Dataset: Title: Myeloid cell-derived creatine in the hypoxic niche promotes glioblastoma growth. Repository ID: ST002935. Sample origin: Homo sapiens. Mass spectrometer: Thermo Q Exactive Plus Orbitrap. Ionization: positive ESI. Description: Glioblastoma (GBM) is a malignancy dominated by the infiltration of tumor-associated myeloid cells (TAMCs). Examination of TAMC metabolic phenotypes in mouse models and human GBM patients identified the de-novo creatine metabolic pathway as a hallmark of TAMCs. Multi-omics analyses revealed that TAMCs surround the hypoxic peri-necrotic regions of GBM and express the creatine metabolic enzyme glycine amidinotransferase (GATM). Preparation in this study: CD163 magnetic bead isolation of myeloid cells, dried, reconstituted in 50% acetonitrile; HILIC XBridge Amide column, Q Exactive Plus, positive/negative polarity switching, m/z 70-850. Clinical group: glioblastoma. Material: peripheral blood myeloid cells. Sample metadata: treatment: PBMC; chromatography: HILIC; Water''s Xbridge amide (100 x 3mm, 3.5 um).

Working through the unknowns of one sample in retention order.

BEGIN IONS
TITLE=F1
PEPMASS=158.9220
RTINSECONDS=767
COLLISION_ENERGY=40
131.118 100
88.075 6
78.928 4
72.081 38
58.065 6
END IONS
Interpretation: Unknown.

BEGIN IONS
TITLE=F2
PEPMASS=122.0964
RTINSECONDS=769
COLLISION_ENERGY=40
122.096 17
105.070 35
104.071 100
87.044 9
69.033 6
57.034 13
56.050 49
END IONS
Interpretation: Ion formula C8H12N+; adduct and structure open. The spectrum may be mixed.

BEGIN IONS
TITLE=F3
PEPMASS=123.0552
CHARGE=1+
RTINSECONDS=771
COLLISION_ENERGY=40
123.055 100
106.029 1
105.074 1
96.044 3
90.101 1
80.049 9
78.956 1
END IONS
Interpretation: Likely Nicotinamide, NC(=O)c1cccnc1 or a close isomer (C6H6N2O, [M+H]+). Class: Pyridines and derivatives. Estimated probability 0.74.
Candidates for C6H6N2O [M+H]+, with the chance of each: Nicotinamide, NC(=O)c1cccnc1 (0.46); not listed (0.54)
Peak assignments: 123.055 = precursor; 106.029 = C6H4NO+; 96.044 = C5H6NO+; 80.049 = C5H6N+

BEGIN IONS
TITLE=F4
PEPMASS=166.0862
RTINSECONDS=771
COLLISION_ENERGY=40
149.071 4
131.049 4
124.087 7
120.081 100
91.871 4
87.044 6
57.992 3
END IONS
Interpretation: [M+H]+ of C9H11NO2; a weak lead is Phenylalanine, NC(Cc1ccccc1)C(=O)O or something close to it. Estimated probability 0.58.
Candidates for C9H11NO2 [M+H]+, with the chance of each: Phenylalanine, NC(Cc1ccccc1)C(=O)O (0.46); not listed (0.54)
Peak assignments: 120.081 = C8H10N+; 87.044 = C4H7O2+

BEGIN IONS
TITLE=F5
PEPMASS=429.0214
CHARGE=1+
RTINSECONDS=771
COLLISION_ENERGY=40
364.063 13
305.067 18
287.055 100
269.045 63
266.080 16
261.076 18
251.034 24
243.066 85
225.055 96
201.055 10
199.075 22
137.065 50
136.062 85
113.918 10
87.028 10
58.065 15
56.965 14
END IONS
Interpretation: By mass alone: 136.062 C5H6N5+, 58.065 C3H8N+. Possible markers: 136.062 (protonated adenine).

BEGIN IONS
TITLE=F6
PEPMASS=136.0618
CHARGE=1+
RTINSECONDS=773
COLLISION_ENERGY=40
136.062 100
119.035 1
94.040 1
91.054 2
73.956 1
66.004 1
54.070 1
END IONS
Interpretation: Tentative composition C5H6N5+. Possibly formed in the source.

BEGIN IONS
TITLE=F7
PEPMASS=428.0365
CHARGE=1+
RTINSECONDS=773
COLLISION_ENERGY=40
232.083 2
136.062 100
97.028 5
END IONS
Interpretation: Likely Adenosine 5'-diphosphate, Nc1ncnc2c1ncn2C1OC(COP(=O)(O)OP(=O)(O)O)C(O)C1O or a close isomer (C10H15N5O10P2, [M+H]+). Estimated probability 0.81.
Candidates for C10H15N5O10P2 [M+H]+, with the chance of each: Adenosine 5'-diphosphate, Nc1ncnc2c1ncn2C1OC(COP(=O)(O)OP(=O)(O)O)C(O)C1O (0.46); Adenosine 3',5'-diphosphate, Nc1ncnc2c1ncn2C1OC(COP(=O)(O)O)C(OP(=O)(O)O)C1O (0.06); not listed (0.48)
Peak assignments: 136.062 = C5H6N5+; 97.028 = C5H5O2+

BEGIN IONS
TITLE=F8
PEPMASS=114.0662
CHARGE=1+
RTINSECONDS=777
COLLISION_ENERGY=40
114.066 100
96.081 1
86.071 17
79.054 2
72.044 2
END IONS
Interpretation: C4H8N3O+; most likely C4H7N3O as [M+H]+. No structure assigned. Estimated probability 0.89.
Candidates for C4H7N3O [M+H]+, with the chance of each: Creatinine, Cn1cc(O)nc1N (0.14); not listed (0.86)
Peak assignments: 114.066 = precursor; 86.071 = C3H8N3+; 72.044 = C3H6NO+

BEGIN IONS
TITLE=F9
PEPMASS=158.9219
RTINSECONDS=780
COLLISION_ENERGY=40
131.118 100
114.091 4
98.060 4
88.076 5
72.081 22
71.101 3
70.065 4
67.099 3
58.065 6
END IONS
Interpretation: Unknown.

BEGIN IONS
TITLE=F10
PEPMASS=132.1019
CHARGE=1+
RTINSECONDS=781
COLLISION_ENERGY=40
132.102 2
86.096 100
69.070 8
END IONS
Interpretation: [M+H]+ of C6H13NO2; a weak lead is Isoleucine, CCC(C)C(N)C(=O)O or something close to it. Estimated probability 0.53.
Candidates for C6H13NO2 [M+H]+, with the chance of each: Isoleucine, CCC(C)C(N)C(=O)O (0.53); Leucine, CC(C)CC(N)C(=O)O (0.09); Norleucine, CCCCC(N)C(=O)O (0.03); not listed (0.35)
Peak assignments: 132.102 = precursor; 86.096 = C5H12N+; 69.070 = C5H9+

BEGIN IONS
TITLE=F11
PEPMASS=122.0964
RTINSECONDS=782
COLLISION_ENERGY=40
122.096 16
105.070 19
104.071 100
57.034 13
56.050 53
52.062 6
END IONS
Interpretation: Ion formula C8H12N+; adduct and structure open. The spectrum may be mixed.

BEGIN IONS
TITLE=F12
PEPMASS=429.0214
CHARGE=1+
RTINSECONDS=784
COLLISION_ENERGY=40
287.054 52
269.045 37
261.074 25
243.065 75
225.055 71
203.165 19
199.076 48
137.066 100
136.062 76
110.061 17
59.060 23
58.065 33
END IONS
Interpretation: By mass alone: 136.062 C5H6N5+, 59.060 C2H7N2+, 58.065 C3H8N+. Possible markers: 136.062 (protonated adenine).

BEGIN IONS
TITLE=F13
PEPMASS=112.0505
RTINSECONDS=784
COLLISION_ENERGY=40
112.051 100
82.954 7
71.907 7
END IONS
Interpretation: Ion formula C4H6N3O+; adduct and structure open. This scan alone may not settle the call.

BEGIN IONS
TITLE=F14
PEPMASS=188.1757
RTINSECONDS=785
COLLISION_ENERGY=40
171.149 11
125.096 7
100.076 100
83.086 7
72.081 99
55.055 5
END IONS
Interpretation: Likely N1-Acetylspermidine, CC(=O)NCCCNCCCCN or a close isomer (C9H21N3O, [M+H]+). Estimated probability 0.71.
Candidates for C9H21N3O [M+H]+, with the chance of each: N1-Acetylspermidine, CC(=O)NCCCNCCCCN (0.35); not listed (0.65)
Peak assignments: 171.149 = C9H19N2O+; 100.076 = C5H10NO+; 83.086 = C6H11+; 72.081 = C4H10N+; 55.055 = C4H7+

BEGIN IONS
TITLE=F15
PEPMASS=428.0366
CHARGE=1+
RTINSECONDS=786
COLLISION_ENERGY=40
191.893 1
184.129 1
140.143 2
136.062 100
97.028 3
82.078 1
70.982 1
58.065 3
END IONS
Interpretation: Likely Adenosine 5'-diphosphate, Nc1ncnc2c1ncn2C1OC(COP(=O)(O)OP(=O)(O)O)C(O)C1O or a close isomer (C10H15N5O10P2, [M+H]+). Estimated probability 0.78.
Candidates for C10H15N5O10P2 [M+H]+, with the chance of each: Adenosine 5'-diphosphate, Nc1ncnc2c1ncn2C1OC(COP(=O)(O)OP(=O)(O)O)C(O)C1O (0.16); Adenosine 3',5'-diphosphate, Nc1ncnc2c1ncn2C1OC(COP(=O)(O)O)C(OP(=O)(O)O)C1O (0.06); adenosine-2'-5'-diphosphate, Nc1ncnc2c1ncn2C1OC(COP(=O)(O)O)C(O)C1OP(=O)(O)O (0.05); not listed (0.73)
Peak assignments: 136.062 = C5H6N5+

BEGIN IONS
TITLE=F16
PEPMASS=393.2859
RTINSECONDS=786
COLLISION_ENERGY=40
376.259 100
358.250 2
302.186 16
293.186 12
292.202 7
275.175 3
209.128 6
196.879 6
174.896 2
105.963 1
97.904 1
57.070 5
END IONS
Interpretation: [M+NH4]+ of C21H33N3O3; best candidate, uncertain: CC(C)(C)C(=O)Nc1cc(NC(=O)C(C)(C)C)cc(NC(=O)C(C)(C)C)c1. Class: Benzene and substituted derivatives. Estimated probability 0.65.
Candidates for C21H33N3O3 [M+NH4]+, with the chance of each: CC(C)(C)C(=O)Nc1cc(NC(=O)C(C)(C)C)cc(NC(=O)C(C)(C)C)c1 (0.65); N-[3,5-bis(2-methylbutanoylamino)phenyl]-2-methylbutanamide, CCC(C)C(=O)Nc1cc(NC(=O)C(C)CC)cc(NC(=O)C(C)CC)c1 (0.05); not listed (0.30)
Peak assignments: 376.259 = C21H34N3O3+; 293.186 = C16H25N2O3+; 292.202 = C16H26N3O2+; 209.128 = C11H17N2O2+; 57.070 = C4H9+
